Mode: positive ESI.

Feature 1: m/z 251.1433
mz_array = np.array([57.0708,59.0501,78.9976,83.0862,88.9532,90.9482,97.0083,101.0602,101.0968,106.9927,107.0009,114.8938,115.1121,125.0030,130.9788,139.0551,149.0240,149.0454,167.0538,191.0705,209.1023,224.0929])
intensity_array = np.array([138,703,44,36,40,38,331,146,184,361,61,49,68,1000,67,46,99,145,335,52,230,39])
No formula scored well. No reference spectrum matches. The spectrum may be mixed. It comes off at 1804 s. Collision energy 30.

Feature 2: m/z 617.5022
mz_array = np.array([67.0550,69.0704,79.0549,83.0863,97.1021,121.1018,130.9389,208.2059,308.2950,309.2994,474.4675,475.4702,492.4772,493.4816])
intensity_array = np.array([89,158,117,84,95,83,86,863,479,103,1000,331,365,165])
No formula scored well. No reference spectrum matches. It comes off at 1795 s. Collision energy 30.

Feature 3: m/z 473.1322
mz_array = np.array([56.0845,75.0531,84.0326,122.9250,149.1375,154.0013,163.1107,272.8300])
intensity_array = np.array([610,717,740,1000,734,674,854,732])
Ion formula C21H26KN2O8+; adduct and structure open. This ion alone may not settle the call. Some main peaks are unassigned, so the spectrum may be mixed. It comes off at 1797 s. Collision energy 30.

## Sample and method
Study organism: Reticulitermes speratus
Mass spectrometer: Q Exactive
This injection: organism: Reticulitermes speratus; sex: female; tissue: Secondary queen midgut content; isolate: SQMC_MT548
